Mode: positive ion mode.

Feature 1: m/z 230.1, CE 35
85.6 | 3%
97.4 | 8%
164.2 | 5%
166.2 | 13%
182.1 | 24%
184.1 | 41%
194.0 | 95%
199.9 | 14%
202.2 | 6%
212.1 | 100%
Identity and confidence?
Best ion formula, uncertain: C10H16NO5+. The call may need more than this one scan. tR 3198 s.

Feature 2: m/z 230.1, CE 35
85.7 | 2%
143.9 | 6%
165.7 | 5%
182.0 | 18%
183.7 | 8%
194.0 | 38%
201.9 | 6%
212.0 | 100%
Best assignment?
Best ion formula, uncertain: C10H16NO5+. The call may need more than this one scan. tR 3208 s.

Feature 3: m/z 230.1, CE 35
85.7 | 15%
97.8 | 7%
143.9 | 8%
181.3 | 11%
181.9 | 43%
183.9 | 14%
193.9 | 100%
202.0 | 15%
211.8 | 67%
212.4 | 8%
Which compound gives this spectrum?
Best ion formula, uncertain: C10H16NO5+. The call may need more than this one scan. tR 3210 s.

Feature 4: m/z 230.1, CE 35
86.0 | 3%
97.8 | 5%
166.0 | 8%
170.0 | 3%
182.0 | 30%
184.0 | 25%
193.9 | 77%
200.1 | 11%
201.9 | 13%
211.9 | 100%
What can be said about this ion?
Best ion formula, uncertain: C10H16NO5+. The call may need more than this one scan. tR 3212 s.

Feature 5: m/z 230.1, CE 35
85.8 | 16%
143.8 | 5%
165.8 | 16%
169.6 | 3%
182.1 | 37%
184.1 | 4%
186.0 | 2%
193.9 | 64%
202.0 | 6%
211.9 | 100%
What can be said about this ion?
Best ion formula, uncertain: C10H16NO5+. The call may need more than this one scan. tR 3193 s.

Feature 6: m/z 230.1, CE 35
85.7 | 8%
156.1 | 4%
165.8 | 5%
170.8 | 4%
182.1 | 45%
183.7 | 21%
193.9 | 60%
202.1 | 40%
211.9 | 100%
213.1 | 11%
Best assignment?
Best ion formula, uncertain: C10H16NO5+. The call may need more than this one scan. tR 3200 s.

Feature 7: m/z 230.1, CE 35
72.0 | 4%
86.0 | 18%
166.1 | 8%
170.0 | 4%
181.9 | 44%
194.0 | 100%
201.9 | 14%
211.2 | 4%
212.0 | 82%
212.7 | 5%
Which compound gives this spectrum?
Best ion formula, uncertain: C10H16NO5+. The call may need more than this one scan. tR 3214 s.

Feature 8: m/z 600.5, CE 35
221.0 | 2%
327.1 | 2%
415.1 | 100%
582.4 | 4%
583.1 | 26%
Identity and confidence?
Best ion formula, uncertain: C30H66NO10+. The call may need more than this one scan. tR 3171 s.

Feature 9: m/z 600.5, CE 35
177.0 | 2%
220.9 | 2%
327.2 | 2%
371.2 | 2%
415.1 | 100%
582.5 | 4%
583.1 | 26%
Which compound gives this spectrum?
Best ion formula, uncertain: C30H66NO10+. The call may need more than this one scan. tR 3179 s.

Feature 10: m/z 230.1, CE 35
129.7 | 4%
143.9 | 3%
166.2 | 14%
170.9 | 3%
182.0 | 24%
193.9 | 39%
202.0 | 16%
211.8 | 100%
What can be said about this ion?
Best ion formula, uncertain: C10H16NO5+. The call may need more than this one scan. tR 3195 s.

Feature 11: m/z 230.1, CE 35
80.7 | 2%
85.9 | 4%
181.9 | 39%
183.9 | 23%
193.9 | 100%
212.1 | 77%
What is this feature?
Best ion formula, uncertain: C10H16NO5+. The call may need more than this one scan. tR 3204 s.

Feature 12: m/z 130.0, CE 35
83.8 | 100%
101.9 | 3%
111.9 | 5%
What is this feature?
Best ion formula, uncertain: C5H8NO3+. The call may need more than this one scan. tR 3215 s.

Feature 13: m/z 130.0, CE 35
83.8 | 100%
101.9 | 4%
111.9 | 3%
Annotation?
Best ion formula, uncertain: C5H8NO3+. The call may need more than this one scan. tR 3194 s.

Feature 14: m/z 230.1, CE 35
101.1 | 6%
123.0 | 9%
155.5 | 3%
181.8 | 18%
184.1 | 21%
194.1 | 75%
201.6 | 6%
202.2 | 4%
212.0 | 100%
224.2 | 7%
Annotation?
Best ion formula, uncertain: C10H16NO5+. The call may need more than this one scan. tR 3206 s.

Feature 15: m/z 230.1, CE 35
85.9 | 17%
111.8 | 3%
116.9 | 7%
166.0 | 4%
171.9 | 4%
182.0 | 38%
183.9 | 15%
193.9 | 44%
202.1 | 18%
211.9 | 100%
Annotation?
Best ion formula, uncertain: C10H16NO5+. The call may need more than this one scan. tR 3202 s.

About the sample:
Study organism: Solanum lycopersicum
MS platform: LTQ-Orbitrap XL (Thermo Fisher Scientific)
Sample metadata: organism: Solanum lycopersicum; dev stage: stage 1 fruit; tissue: fruit; isolate: KTP001
Title: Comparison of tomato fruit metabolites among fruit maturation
